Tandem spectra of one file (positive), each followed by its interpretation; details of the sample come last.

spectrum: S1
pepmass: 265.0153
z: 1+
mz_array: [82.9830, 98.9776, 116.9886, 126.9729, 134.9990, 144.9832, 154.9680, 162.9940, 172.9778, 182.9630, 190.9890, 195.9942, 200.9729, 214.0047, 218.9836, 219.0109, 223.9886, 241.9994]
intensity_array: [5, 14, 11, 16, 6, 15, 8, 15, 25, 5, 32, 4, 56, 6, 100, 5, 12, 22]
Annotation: Reads as inorganic or metal-containing ion. Observed at 16.7 min. Collision energy 50.

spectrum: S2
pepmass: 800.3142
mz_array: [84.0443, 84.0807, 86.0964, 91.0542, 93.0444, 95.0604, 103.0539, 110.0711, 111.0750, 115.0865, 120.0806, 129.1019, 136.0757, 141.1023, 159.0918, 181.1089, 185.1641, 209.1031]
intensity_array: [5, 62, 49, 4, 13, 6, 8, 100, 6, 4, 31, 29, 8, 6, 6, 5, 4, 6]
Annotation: Small ions: 159.0918 C10H11N2+, 141.1023 C7H13N2O+, 136.0757 C8H10NO+, 129.1019 C6H13N2O+, 120.0806 C8H10N+, 110.0711 C5H8N3+, 103.0539 C8H7+, 95.0604 C5H7N2+, 93.0444 C5H5N2+, 86.0964 C5H12N+, 84.0807 C5H10N+, 84.0443 C4H6NO+. Possible markers: 120.0806 (phenylalanine immonium), 110.0711 (histidine immonium), 86.0964 (leucine or isoleucine immonium). Observed at 16.7 min. Collision energy 50.

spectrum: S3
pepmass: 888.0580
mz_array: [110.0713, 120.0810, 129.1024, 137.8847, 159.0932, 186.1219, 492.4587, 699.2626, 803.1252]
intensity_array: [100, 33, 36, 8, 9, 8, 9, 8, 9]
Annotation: Small ions: 129.1024 C6H13N2O+, 120.0810 C8H10N+, 110.0713 C5H8N3+. Possible markers: 120.0810 (phenylalanine immonium), 110.0713 (histidine immonium). The spectrum may be mixed. Observed at 16.7 min. Collision energy 50.

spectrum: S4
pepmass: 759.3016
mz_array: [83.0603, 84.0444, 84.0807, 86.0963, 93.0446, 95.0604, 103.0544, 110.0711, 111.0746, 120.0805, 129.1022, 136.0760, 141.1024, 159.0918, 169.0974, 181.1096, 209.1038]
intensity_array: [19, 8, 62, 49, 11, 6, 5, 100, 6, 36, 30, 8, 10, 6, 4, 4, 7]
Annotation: Ranked ion formulas (unconfirmed): C43H43N4O9+ (score 0.09, explains 91%). Small ions: 159.0918 C10H11N2+, 141.1024 C7H13N2O+, 136.0760 C8H10NO+, 129.1022 C6H13N2O+, 120.0805 C8H10N+, 110.0711 C5H8N3+, 103.0544 C8H7+, 95.0604 C5H7N2+, 93.0446 C5H5N2+, 86.0963 C5H12N+, 84.0807 C5H10N+, 84.0444 C4H6NO+, 83.0603 C4H7N2+. Possible markers: 120.0805 (phenylalanine immonium), 110.0711 (histidine immonium), 86.0963 (leucine or isoleucine immonium). The spectrum may be mixed. Observed at 16.7 min. Collision energy 50.

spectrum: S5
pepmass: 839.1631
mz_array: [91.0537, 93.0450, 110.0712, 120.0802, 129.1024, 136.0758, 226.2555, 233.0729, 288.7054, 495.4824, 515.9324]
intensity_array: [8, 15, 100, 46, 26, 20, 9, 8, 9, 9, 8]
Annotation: Small ions: 136.0758 C8H10NO+, 129.1024 C6H13N2O+, 120.0802 C8H10N+, 110.0712 C5H8N3+, 93.0450 C5H5N2+, 91.0537 C7H7+. Possible markers: 136.0758 (tyrosine immonium), 120.0802 (phenylalanine immonium), 110.0712 (histidine immonium). Observed at 16.7 min. Collision energy 50.

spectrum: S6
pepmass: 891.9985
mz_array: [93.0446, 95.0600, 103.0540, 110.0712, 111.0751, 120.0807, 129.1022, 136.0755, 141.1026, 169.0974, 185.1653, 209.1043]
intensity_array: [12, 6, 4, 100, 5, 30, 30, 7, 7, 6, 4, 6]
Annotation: Small ions: 169.0974 C8H13N2O2+, 136.0755 C8H10NO+, 129.1022 C6H13N2O+, 120.0807 C8H10N+, 110.0712 C5H8N3+, 95.0600 C5H7N2+, 93.0446 C5H5N2+. Possible markers: 120.0807 (phenylalanine immonium), 110.0712 (histidine immonium). The spectrum may be mixed. Observed at 16.7 min. Collision energy 50.

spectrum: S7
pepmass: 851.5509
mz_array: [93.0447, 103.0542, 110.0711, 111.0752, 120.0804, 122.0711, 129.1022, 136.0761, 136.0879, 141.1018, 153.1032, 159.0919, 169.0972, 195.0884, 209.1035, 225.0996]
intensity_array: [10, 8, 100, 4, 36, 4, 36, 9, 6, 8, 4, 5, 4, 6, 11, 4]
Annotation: Small ions: 159.0919 C10H11N2+, 141.1018 C7H13N2O+, 129.1022 C6H13N2O+, 120.0804 C8H10N+, 110.0711 C5H8N3+, 103.0542 C8H7+, 93.0447 C5H5N2+. Possible markers: 120.0804 (phenylalanine immonium), 110.0711 (histidine immonium). The spectrum may be mixed. Observed at 16.7 min. Collision energy 50.

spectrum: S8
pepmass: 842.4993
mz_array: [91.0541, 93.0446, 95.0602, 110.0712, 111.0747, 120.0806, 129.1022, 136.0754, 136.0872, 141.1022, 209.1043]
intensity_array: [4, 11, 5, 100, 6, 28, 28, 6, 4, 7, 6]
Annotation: Small ions: 141.1022 C7H13N2O+, 136.0754 C8H10NO+, 129.1022 C6H13N2O+, 120.0806 C8H10N+, 110.0712 C5H8N3+, 95.0602 C5H7N2+, 93.0446 C5H5N2+. Possible markers: 120.0806 (phenylalanine immonium), 110.0712 (histidine immonium). The spectrum may be mixed. Observed at 16.7 min. Collision energy 50.

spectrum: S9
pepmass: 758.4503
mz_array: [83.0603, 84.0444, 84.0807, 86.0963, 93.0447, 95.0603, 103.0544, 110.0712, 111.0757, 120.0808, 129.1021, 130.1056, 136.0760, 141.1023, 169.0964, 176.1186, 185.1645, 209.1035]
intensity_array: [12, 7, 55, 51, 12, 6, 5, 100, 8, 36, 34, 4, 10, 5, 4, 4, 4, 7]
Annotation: Small ions: 136.0760 C8H10NO+, 129.1021 C6H13N2O+, 120.0808 C8H10N+, 110.0712 C5H8N3+, 103.0544 C8H7+, 95.0603 C5H7N2+, 93.0447 C5H5N2+, 86.0963 C5H12N+, 84.0807 C5H10N+, 84.0444 C4H6NO+, 83.0603 C4H7N2+. Possible markers: 120.0808 (phenylalanine immonium), 110.0712 (histidine immonium), 86.0963 (leucine or isoleucine immonium). The spectrum may be mixed. Observed at 16.7 min. Collision energy 50.

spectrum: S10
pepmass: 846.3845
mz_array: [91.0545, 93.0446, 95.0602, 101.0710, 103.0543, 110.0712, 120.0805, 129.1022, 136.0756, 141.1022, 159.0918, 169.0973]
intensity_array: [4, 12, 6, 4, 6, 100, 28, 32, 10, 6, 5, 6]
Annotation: Small ions: 169.0973 C8H13N2O2+, 159.0918 C10H11N2+, 141.1022 C7H13N2O+, 136.0756 C8H10NO+, 129.1022 C6H13N2O+, 120.0805 C8H10N+, 110.0712 C5H8N3+, 103.0543 C8H7+, 95.0602 C5H7N2+, 93.0446 C5H5N2+. Possible markers: 120.0805 (phenylalanine immonium), 110.0712 (histidine immonium). The spectrum may be mixed. Observed at 16.7 min. Collision energy 50.

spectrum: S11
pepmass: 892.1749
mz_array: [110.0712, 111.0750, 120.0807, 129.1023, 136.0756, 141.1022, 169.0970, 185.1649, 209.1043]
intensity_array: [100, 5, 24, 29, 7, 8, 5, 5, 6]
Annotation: Small ions: 141.1022 C7H13N2O+, 136.0756 C8H10NO+, 129.1023 C6H13N2O+, 120.0807 C8H10N+, 110.0712 C5H8N3+. Possible markers: 120.0807 (phenylalanine immonium), 110.0712 (histidine immonium). The spectrum may be mixed. Observed at 16.7 min. Collision energy 50.

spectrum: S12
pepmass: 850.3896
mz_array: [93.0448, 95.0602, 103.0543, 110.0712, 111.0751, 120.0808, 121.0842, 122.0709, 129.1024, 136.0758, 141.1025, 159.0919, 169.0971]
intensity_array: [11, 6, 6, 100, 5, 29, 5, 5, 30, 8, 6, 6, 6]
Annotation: Small ions: 169.0971 C8H13N2O2+, 159.0919 C10H11N2+, 141.1025 C7H13N2O+, 136.0758 C8H10NO+, 129.1024 C6H13N2O+, 120.0808 C8H10N+, 110.0712 C5H8N3+, 103.0543 C8H7+, 95.0602 C5H7N2+, 93.0448 C5H5N2+. Possible markers: 120.0808 (phenylalanine immonium), 110.0712 (histidine immonium). Observed at 16.7 min. Collision energy 50.

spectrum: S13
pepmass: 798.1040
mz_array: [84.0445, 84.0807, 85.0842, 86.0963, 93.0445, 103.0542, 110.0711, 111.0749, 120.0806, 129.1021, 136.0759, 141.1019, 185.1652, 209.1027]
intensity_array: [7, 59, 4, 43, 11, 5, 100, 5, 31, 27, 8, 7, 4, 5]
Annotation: Small ions: 141.1019 C7H13N2O+, 136.0759 C8H10NO+, 129.1021 C6H13N2O+, 120.0806 C8H10N+, 110.0711 C5H8N3+, 103.0542 C8H7+, 93.0445 C5H5N2+, 86.0963 C5H12N+, 84.0807 C5H10N+, 84.0445 C4H6NO+. Possible markers: 120.0806 (phenylalanine immonium), 110.0711 (histidine immonium), 86.0963 (leucine or isoleucine immonium). The spectrum may be mixed. Observed at 16.7 min. Collision energy 50.

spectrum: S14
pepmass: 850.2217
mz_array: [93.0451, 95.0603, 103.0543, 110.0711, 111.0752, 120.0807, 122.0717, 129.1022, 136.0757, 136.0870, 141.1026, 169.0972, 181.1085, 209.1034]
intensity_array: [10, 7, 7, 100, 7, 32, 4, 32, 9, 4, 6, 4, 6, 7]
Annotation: Small ions: 136.0757 C8H10NO+, 129.1022 C6H13N2O+, 120.0807 C8H10N+, 110.0711 C5H8N3+, 103.0543 C8H7+, 95.0603 C5H7N2+, 93.0451 C5H5N2+. Possible markers: 120.0807 (phenylalanine immonium), 110.0711 (histidine immonium). The spectrum may be mixed. Observed at 16.7 min. Collision energy 50.

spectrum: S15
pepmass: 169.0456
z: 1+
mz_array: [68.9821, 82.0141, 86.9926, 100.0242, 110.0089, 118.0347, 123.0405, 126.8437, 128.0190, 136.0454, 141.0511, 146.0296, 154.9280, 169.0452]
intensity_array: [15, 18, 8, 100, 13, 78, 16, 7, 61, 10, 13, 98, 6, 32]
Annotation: Probably not a sample metabolite as such: magnesium adduct ion, MgC5H9N2O3+. Observed at 16.7 min. Collision energy 50.

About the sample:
Source: Homo sapiens (uninfected)
MS platform: Thermo Orbitrap Exploris 240
Time: 12 h
Material: red blood cells
Health: uninfected
Treatment: vehicle (DMSO)
Sample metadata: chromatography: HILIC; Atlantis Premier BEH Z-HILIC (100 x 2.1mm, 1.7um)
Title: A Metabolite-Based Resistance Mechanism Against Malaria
